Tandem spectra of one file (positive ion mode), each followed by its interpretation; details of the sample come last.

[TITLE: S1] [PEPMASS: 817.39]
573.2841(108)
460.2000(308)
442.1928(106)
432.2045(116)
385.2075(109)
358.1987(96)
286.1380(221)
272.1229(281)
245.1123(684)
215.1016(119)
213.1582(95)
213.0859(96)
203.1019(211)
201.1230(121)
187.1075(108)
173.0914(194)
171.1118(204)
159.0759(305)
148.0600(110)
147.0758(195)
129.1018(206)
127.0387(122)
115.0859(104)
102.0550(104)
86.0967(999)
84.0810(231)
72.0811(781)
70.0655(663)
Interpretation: Fragments with one fitting formula: 173.0914 C7H13N2O3+, 159.0759 C6H11N2O3+, 147.0758 C5H11N2O3+, 115.0859 C5H11N2O+, 102.0550 C4H8NO2+, 86.0967 C5H12N+, 84.0810 C5H10N+, 72.0811 C4H10N+, 70.0655 C4H8N+. Commonly read as 86.0967 (leucine or isoleucine immonium), 84.0810 (lysine or pipecolate immonium), 70.0655 (proline immonium), though other structures fit. Retention 8.9 min.

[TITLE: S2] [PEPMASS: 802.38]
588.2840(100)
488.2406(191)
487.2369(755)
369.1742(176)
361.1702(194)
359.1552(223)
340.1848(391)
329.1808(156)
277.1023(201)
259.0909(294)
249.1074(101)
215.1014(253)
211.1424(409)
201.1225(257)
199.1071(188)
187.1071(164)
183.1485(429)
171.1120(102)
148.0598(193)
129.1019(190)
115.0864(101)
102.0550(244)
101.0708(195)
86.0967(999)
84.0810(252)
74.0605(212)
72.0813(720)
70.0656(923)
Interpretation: Fragments with one fitting formula: 115.0864 C5H11N2O+, 102.0550 C4H8NO2+, 101.0708 C4H9N2O+, 86.0967 C5H12N+, 84.0810 C5H10N+, 74.0605 C3H8NO+, 72.0813 C4H10N+, 70.0656 C4H8N+. Commonly read as 86.0967 (leucine or isoleucine immonium), 84.0810 (lysine or pipecolate immonium), 70.0656 (proline immonium), though other structures fit. Retention 8.9 min.

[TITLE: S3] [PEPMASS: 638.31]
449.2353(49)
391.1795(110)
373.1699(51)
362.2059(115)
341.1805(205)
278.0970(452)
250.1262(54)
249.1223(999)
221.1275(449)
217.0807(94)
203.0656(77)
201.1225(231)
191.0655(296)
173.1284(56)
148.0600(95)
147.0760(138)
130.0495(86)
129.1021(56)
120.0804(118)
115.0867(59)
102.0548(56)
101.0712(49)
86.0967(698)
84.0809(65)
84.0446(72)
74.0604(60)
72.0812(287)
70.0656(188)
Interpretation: Fragments with one fitting formula: 173.1284 C8H17N2O2+, 147.0760 C5H11N2O3+, 130.0495 C5H8NO3+, 129.1021 C6H13N2O+, 120.0804 C8H10N+, 115.0867 C5H11N2O+, 102.0548 C4H8NO2+, 86.0967 C5H12N+, 84.0809 C5H10N+, 84.0446 C4H6NO+, 74.0604 C3H8NO+, 72.0812 C4H10N+, 70.0656 C4H8N+. Commonly read as 86.0967 (leucine or isoleucine immonium), 70.0656 (proline immonium), though other structures fit. Retention 8.9 min.

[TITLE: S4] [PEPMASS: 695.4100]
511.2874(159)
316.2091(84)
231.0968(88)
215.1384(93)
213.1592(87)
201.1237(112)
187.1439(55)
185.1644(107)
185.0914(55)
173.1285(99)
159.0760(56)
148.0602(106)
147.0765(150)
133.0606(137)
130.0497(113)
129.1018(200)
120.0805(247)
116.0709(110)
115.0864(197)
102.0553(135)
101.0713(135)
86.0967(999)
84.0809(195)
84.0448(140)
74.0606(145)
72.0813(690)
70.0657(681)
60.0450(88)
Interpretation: Fragments with one fitting formula: 173.1285 C8H17N2O2+, 159.0760 C6H11N2O3+, 147.0765 C5H11N2O3+, 130.0497 C5H8NO3+, 120.0805 C8H10N+, 116.0709 C5H10NO2+, 115.0864 C5H11N2O+, 102.0553 C4H8NO2+, 101.0713 C4H9N2O+, 86.0967 C5H12N+, 84.0809 C5H10N+, 84.0448 C4H6NO+, 74.0606 C3H8NO+, 72.0813 C4H10N+, 70.0657 C4H8N+, 60.0450 C2H6NO+. Commonly read as 120.0805 (phenylalanine immonium), 86.0967 (leucine or isoleucine immonium), 84.0809 (lysine or pipecolate immonium), though other structures fit. Retention 8.9 min.

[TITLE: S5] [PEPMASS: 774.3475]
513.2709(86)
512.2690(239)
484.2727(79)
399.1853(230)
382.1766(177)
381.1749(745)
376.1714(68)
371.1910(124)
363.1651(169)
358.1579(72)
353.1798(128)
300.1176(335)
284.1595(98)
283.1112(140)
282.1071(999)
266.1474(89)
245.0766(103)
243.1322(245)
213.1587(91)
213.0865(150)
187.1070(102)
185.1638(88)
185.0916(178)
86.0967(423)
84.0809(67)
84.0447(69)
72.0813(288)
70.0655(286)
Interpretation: Fragments with one fitting formula: 86.0967 C5H12N+, 84.0809 C5H10N+, 84.0447 C4H6NO+, 72.0813 C4H10N+, 70.0655 C4H8N+. Commonly read as 86.0967 (leucine or isoleucine immonium), 70.0655 (proline immonium), though other structures fit. Retention 8.9 min.

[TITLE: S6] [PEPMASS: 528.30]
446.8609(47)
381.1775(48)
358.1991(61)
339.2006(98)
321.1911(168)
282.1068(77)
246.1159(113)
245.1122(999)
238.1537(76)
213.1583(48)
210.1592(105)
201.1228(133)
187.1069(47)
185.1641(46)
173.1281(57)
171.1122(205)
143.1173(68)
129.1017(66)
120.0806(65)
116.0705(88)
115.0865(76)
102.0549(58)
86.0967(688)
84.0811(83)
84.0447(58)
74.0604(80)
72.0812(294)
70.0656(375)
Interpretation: Fragments with one fitting formula: 120.0806 C8H10N+, 116.0705 C5H10NO2+, 115.0865 C5H11N2O+, 102.0549 C4H8NO2+, 86.0967 C5H12N+, 84.0811 C5H10N+, 84.0447 C4H6NO+, 74.0604 C3H8NO+, 72.0812 C4H10N+, 70.0656 C4H8N+. Commonly read as 86.0967 (leucine or isoleucine immonium), 70.0656 (proline immonium), though other structures fit. Retention 8.9 min.

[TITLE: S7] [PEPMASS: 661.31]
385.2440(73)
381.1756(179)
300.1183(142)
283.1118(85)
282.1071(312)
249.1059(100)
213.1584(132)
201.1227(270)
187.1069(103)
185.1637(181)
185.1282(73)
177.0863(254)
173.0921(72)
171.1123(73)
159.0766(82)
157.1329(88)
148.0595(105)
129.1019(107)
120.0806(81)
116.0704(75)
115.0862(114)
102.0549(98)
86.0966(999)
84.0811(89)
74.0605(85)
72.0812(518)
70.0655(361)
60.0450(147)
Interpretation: Fragments with one fitting formula: 173.0921 C7H13N2O3+, 159.0766 C6H11N2O3+, 120.0806 C8H10N+, 116.0704 C5H10NO2+, 115.0862 C5H11N2O+, 102.0549 C4H8NO2+, 86.0966 C5H12N+, 84.0811 C5H10N+, 74.0605 C3H8NO+, 72.0812 C4H10N+, 70.0655 C4H8N+, 60.0450 C2H6NO+. Commonly read as 86.0966 (leucine or isoleucine immonium), 70.0655 (proline immonium), though other structures fit. Retention 8.9 min.

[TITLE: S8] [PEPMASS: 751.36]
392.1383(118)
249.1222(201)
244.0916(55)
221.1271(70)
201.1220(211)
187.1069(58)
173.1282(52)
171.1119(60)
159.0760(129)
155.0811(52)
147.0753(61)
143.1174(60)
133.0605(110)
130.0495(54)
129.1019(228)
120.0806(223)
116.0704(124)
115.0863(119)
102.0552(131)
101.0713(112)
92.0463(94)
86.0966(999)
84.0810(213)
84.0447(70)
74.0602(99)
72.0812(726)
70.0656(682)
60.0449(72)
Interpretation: Fragments with one fitting formula: 173.1282 C8H17N2O2+, 159.0760 C6H11N2O3+, 130.0495 C5H8NO3+, 120.0806 C8H10N+, 116.0704 C5H10NO2+, 115.0863 C5H11N2O+, 102.0552 C4H8NO2+, 101.0713 C4H9N2O+, 86.0966 C5H12N+, 84.0810 C5H10N+, 84.0447 C4H6NO+, 74.0602 C3H8NO+, 72.0812 C4H10N+, 70.0656 C4H8N+, 60.0449 C2H6NO+. Commonly read as 120.0806 (phenylalanine immonium), 86.0966 (leucine or isoleucine immonium), 84.0810 (lysine or pipecolate immonium), though other structures fit. Retention 9.0 min.

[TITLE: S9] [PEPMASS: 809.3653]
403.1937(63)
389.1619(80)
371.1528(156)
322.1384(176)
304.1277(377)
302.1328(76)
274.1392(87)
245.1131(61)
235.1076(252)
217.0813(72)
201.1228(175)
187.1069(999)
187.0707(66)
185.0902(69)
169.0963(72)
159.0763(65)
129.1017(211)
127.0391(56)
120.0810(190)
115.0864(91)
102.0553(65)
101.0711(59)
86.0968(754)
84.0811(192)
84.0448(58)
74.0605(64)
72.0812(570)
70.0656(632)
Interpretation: Fragments with one fitting formula: 159.0763 C6H11N2O3+, 127.0391 C6H7O3+, 120.0810 C8H10N+, 115.0864 C5H11N2O+, 102.0553 C4H8NO2+, 101.0711 C4H9N2O+, 86.0968 C5H12N+, 84.0811 C5H10N+, 84.0448 C4H6NO+, 74.0605 C3H8NO+, 72.0812 C4H10N+, 70.0656 C4H8N+. Commonly read as 120.0810 (phenylalanine immonium), 86.0968 (leucine or isoleucine immonium), 84.0811 (lysine or pipecolate immonium), though other structures fit. Retention 9.0 min.

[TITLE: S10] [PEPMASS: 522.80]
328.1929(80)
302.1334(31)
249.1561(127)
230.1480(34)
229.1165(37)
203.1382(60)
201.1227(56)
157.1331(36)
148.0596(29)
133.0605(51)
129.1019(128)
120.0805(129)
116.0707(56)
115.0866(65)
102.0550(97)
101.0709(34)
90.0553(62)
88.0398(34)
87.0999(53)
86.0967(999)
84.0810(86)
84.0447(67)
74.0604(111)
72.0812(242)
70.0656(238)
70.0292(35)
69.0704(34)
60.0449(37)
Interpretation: Fragments with one fitting formula: 120.0805 C8H10N+, 116.0707 C5H10NO2+, 115.0866 C5H11N2O+, 102.0550 C4H8NO2+, 90.0553 C3H8NO2+, 86.0967 C5H12N+, 84.0810 C5H10N+, 84.0447 C4H6NO+, 74.0604 C3H8NO+, 72.0812 C4H10N+, 70.0656 C4H8N+. Commonly read as 86.0967 (leucine or isoleucine immonium), 70.0656 (proline immonium), though other structures fit. Retention 9.0 min.

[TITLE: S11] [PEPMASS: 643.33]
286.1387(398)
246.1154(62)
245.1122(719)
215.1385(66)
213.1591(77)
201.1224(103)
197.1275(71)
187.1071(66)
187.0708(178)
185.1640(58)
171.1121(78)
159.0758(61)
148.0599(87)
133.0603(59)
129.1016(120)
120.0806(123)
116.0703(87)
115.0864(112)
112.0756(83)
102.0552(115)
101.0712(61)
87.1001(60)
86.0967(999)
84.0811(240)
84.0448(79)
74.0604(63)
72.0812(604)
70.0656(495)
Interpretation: Fragments with one fitting formula: 159.0758 C6H11N2O3+, 120.0806 C8H10N+, 116.0703 C5H10NO2+, 115.0864 C5H11N2O+, 112.0756 C6H10NO+, 102.0552 C4H8NO2+, 101.0712 C4H9N2O+, 86.0967 C5H12N+, 84.0811 C5H10N+, 84.0448 C4H6NO+, 74.0604 C3H8NO+, 72.0812 C4H10N+, 70.0656 C4H8N+. Commonly read as 86.0967 (leucine or isoleucine immonium), 84.0811 (lysine or pipecolate immonium), 70.0656 (proline immonium), though other structures fit. Retention 9.0 min.

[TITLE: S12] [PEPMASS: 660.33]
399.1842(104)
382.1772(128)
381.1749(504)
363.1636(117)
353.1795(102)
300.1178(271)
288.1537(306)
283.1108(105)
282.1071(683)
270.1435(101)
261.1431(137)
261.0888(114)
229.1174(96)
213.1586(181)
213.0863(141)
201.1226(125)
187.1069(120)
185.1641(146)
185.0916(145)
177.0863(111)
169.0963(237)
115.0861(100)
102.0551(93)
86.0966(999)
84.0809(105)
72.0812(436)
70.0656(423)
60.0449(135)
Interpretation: Fragments with one fitting formula: 115.0861 C5H11N2O+, 102.0551 C4H8NO2+, 86.0966 C5H12N+, 84.0809 C5H10N+, 72.0812 C4H10N+, 70.0656 C4H8N+, 60.0449 C2H6NO+. Commonly read as 86.0966 (leucine or isoleucine immonium), 70.0656 (proline immonium), though other structures fit. Retention 9.0 min.

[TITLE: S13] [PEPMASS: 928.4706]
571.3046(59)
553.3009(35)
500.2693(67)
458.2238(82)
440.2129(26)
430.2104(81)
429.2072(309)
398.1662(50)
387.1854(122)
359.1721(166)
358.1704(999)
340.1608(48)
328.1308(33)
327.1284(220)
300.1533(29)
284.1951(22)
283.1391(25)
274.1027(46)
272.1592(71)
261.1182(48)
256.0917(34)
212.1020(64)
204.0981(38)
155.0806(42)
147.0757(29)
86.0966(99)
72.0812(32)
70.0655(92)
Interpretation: Fragments with one fitting formula: 86.0966 C5H12N+, 70.0655 C4H8N+. Retention 9.0 min.

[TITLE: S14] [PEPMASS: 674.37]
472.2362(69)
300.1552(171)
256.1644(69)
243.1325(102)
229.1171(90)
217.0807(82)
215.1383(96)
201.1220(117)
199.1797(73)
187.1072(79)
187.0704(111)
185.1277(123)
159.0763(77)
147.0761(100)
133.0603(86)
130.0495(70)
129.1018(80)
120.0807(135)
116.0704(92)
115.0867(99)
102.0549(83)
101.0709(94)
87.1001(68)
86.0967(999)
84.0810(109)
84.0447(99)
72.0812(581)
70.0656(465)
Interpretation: Fragments with one fitting formula: 159.0763 C6H11N2O3+, 147.0761 C5H11N2O3+, 130.0495 C5H8NO3+, 120.0807 C8H10N+, 116.0704 C5H10NO2+, 115.0867 C5H11N2O+, 102.0549 C4H8NO2+, 101.0709 C4H9N2O+, 86.0967 C5H12N+, 84.0810 C5H10N+, 84.0447 C4H6NO+, 72.0812 C4H10N+, 70.0656 C4H8N+. Commonly read as 86.0967 (leucine or isoleucine immonium), 70.0656 (proline immonium), though other structures fit. Retention 9.0 min.

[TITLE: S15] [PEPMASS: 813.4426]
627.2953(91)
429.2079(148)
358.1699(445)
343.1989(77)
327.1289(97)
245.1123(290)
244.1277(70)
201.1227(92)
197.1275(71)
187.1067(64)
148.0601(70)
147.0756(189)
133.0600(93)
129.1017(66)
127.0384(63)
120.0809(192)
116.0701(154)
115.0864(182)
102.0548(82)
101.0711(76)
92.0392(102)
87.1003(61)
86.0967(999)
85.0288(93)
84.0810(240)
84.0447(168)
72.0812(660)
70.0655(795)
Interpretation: Fragments with one fitting formula: 147.0756 C5H11N2O3+, 120.0809 C8H10N+, 116.0701 C5H10NO2+, 115.0864 C5H11N2O+, 102.0548 C4H8NO2+, 101.0711 C4H9N2O+, 86.0967 C5H12N+, 85.0288 C4H5O2+, 84.0810 C5H10N+, 84.0447 C4H6NO+, 72.0812 C4H10N+, 70.0655 C4H8N+. Commonly read as 120.0809 (phenylalanine immonium), 86.0967 (leucine or isoleucine immonium), 84.0810 (lysine or pipecolate immonium), though other structures fit. Retention 9.0 min.

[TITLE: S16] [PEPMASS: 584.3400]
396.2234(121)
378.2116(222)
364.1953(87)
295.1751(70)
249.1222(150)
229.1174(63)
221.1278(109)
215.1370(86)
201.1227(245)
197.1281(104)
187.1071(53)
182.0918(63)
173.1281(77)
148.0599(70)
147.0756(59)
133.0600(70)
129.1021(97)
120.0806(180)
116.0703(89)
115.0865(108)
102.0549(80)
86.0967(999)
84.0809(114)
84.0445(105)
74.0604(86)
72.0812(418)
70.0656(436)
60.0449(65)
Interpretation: Fragments with one fitting formula: 147.0756 C5H11N2O3+, 129.1021 C6H13N2O+, 120.0806 C8H10N+, 116.0703 C5H10NO2+, 115.0865 C5H11N2O+, 102.0549 C4H8NO2+, 86.0967 C5H12N+, 84.0809 C5H10N+, 84.0445 C4H6NO+, 74.0604 C3H8NO+, 72.0812 C4H10N+, 70.0656 C4H8N+, 60.0449 C2H6NO+. Commonly read as 120.0806 (phenylalanine immonium), 86.0967 (leucine or isoleucine immonium), 70.0656 (proline immonium), though other structures fit. Retention 9.0 min.

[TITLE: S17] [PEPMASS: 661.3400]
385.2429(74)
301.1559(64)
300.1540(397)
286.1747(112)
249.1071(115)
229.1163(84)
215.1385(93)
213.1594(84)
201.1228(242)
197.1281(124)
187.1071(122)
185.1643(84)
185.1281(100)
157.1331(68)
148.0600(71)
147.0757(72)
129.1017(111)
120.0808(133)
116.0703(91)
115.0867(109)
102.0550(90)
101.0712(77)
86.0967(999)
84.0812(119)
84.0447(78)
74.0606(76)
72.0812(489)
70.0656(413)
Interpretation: Fragments with one fitting formula: 147.0757 C5H11N2O3+, 120.0808 C8H10N+, 116.0703 C5H10NO2+, 115.0867 C5H11N2O+, 102.0550 C4H8NO2+, 101.0712 C4H9N2O+, 86.0967 C5H12N+, 84.0812 C5H10N+, 84.0447 C4H6NO+, 74.0606 C3H8NO+, 72.0812 C4H10N+, 70.0656 C4H8N+. Commonly read as 86.0967 (leucine or isoleucine immonium), 70.0656 (proline immonium), though other structures fit. Retention 9.1 min.

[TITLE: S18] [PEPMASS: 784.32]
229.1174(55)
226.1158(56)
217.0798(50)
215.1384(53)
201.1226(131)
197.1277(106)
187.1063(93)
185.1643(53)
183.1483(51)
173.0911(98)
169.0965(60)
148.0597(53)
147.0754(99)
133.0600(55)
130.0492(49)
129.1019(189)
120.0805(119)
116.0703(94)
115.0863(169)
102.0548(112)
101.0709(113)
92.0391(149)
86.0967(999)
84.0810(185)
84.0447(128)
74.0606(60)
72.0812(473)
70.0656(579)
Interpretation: Fragments with one fitting formula: 120.0805 C8H10N+, 116.0703 C5H10NO2+, 115.0863 C5H11N2O+, 102.0548 C4H8NO2+, 101.0709 C4H9N2O+, 86.0967 C5H12N+, 84.0810 C5H10N+, 84.0447 C4H6NO+, 74.0606 C3H8NO+, 72.0812 C4H10N+, 70.0656 C4H8N+. Commonly read as 86.0967 (leucine or isoleucine immonium), 84.0810 (lysine or pipecolate immonium), 70.0656 (proline immonium), though other structures fit. Retention 9.1 min.

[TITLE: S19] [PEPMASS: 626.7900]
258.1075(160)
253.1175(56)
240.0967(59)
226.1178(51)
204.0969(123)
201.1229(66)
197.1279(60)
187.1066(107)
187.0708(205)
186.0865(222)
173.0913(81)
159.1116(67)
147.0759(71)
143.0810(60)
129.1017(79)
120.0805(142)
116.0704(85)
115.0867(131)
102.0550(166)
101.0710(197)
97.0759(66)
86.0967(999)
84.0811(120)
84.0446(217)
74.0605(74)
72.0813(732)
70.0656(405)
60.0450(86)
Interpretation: Fragments with one fitting formula: 173.0913 C7H13N2O3+, 147.0759 C5H11N2O3+, 143.0810 C6H11N2O2+, 120.0805 C8H10N+, 116.0704 C5H10NO2+, 115.0867 C5H11N2O+, 102.0550 C4H8NO2+, 101.0710 C4H9N2O+, 97.0759 C5H9N2+, 86.0967 C5H12N+, 84.0811 C5H10N+, 84.0446 C4H6NO+, 74.0605 C3H8NO+, 72.0813 C4H10N+, 70.0656 C4H8N+, 60.0450 C2H6NO+. Commonly read as 86.0967 (leucine or isoleucine immonium), 84.0446 (glutamate or glutamine fragment), 70.0656 (proline immonium), though other structures fit. Retention 9.1 min.

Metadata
Source: Nostoc punctiforme
MS platform: Q Exactive
Preparation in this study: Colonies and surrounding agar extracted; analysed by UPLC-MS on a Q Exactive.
Extract: agar surrounding colonies
Strain: ATCC 29133 (PCC 73102)
Genotype: pks2 knockout
Title: Nostoc punctiforme ATCC 29133
Accession: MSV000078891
